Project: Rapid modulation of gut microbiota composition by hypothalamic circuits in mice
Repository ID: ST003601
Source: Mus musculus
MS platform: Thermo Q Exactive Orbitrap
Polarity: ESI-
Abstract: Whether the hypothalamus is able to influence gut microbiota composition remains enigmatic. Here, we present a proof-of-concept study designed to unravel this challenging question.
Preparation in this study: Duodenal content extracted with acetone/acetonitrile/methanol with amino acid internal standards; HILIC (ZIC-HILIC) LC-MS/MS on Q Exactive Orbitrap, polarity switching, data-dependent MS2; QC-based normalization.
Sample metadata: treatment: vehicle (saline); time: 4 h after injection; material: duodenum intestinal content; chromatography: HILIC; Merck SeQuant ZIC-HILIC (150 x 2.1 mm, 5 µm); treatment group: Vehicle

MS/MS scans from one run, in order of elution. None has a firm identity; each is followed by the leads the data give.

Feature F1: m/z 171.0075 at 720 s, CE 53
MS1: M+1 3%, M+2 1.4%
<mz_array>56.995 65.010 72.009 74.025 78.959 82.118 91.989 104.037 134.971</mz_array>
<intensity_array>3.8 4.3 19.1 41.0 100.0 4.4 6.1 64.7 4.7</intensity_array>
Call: Fragments with one fitting formula: 74.025 C2H4NO2-. Possible markers: 74.025 (glycinate).

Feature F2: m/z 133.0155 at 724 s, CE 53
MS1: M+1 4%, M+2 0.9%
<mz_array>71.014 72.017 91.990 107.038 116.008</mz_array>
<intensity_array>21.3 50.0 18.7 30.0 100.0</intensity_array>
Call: Ion formula probably C5HN4O-. This scan alone may not settle the call. Much of the strong signal is not assigned to this ion.

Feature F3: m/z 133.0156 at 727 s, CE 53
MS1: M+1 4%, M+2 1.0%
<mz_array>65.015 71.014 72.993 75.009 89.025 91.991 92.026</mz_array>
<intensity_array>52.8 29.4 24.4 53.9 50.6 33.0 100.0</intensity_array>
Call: Ion formula probably C5HN4O-. Much of the strong signal is not assigned to this ion.

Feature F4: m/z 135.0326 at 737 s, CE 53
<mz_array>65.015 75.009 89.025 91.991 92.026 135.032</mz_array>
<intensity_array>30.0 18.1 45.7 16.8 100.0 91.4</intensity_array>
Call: Precursor loses HNCO to 92.026. The spectrum may be mixed.

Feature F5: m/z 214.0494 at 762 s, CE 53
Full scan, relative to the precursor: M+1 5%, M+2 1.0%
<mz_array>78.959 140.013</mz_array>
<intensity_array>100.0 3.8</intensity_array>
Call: Likely glycerol-3-phosphoethanolamine, NCCOP(=O)(O)OCC(O)CO (C5H14NO6P, [M-H]-). Likely class: Glycerophospholipids. Confidence 0.76.
Possible structures for C5H14NO6P [M-H]- (probability): glycerol-3-phosphoethanolamine, NCCOP(=O)(O)OCC(O)CO, p=0.76 | NCCOP(=O)(O)OC(CO)CO (in silico), p=0.03 | other, p=0.21
Assigned peaks: 78.959 = O3P- metaphosphate

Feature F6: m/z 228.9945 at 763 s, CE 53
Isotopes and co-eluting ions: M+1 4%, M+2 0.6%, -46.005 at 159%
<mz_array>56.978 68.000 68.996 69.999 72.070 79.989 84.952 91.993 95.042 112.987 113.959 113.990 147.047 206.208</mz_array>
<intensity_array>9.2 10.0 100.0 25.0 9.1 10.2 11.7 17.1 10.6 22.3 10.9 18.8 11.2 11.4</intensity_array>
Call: Ion formula probably C4H3F6O4-. This scan alone may not settle the call.

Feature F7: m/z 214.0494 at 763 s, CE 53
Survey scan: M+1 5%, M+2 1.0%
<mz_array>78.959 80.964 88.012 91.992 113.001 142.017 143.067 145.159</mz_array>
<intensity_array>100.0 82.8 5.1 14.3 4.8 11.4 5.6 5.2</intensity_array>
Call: Ion formula probably C5H13NO6P-.

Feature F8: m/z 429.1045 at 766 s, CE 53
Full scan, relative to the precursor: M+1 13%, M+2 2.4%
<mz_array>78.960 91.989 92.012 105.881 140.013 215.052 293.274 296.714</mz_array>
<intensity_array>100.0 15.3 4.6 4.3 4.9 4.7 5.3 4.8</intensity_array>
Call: Likely glycerol-3-phosphoethanolamine, NCCOP(=O)(O)OCC(O)CO (C5H14NO6P, [2M-H]-). Likely class: Glycerophospholipids. Another ion of the same compound would help confirm this. Confidence 0.72.
Assigned peaks: 215.052 = C4H11N2O8- | 78.960 = O3P- metaphosphate

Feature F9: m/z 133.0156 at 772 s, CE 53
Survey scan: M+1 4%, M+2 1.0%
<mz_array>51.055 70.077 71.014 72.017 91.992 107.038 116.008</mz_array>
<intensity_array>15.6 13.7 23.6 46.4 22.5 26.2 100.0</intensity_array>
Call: Ion formula probably C5HN4O-. This scan alone may not settle the call. Much of the strong signal is not assigned to this ion.

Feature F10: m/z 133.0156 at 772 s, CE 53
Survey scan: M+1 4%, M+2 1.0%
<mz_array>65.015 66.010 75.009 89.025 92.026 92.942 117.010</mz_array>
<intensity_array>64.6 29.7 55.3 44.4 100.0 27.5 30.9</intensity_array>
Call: Ion formula probably C5HN4O-. Much of the strong signal is not assigned to this ion.

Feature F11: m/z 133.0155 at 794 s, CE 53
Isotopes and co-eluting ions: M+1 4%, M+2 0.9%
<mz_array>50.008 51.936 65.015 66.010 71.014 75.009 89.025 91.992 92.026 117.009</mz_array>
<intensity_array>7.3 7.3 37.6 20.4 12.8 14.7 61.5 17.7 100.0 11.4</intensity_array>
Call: Ion formula probably C5HN4O-. Much of the strong signal is not assigned to this ion.

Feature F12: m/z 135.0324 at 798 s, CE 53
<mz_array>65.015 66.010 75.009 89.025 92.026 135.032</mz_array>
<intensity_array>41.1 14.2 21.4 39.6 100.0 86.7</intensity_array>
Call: Precursor loses HNCO to 92.026. The spectrum may be mixed.

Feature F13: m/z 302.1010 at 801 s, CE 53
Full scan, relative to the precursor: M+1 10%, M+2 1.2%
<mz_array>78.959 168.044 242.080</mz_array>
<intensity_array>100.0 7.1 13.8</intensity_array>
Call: [M+HCOO]- of C8H20NO6P; best candidate, uncertain: Glycero-3-phosphocholine, C[N+](C)(C)CCOP(=O)([O-])OCC(O)CO. Confidence 0.65.
Possible structures (probability): Glycero-3-phosphocholine, C[N+](C)(C)CCOP(=O)([O-])OCC(O)CO as [M+HCOO]-, p=0.65 | CN(C)CCOP(=O)(O)OCC(O)CO as [M+CH3COO]-, p=0.04 | beta-glycerylphosphocholine, C[N+](C)(C)CCOP(=O)([O-])OC(CO)CO as [M+HCOO]-, p=0.03 | other, p=0.28
Assigned peaks: 242.080 = C7H17NO6P- (C2H4O2 lost) | 168.044 = C4H11NO4P- (C5H10O4 lost) | 78.959 = O3P-

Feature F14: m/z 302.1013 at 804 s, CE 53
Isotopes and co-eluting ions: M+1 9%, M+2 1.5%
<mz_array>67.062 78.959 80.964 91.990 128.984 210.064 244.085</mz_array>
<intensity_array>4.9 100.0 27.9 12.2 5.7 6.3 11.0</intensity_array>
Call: C9H21NO8P-; most likely C7H18NO6P as [M+CH3COO]-. No structure assigned. Another ion of the same compound would help confirm this. Confidence 0.83.
Assigned peaks: 78.959 = O3P-

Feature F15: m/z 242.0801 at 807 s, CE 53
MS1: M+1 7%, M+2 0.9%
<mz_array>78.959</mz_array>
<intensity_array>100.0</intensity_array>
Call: Ion formula probably C7H17NO6P-. Confidence 0.87.
Possible structures for C7H18NO6P [M-H]- (probability): CC(C)(N)COP(=O)(O)OCC(O)CO, p=0.04 | 2-aminoethyl (3-ethoxy-2-hydroxypropyl) hydrogen phosphate, CCOCC(O)COP(=O)(O)OCCN, p=0.04 | CNCCCOP(=O)(O)OCC(O)CO (in silico), p=0.03 | other, p=0.89
Assigned peaks: 78.959 = O3P- (C7H17NO3 lost)
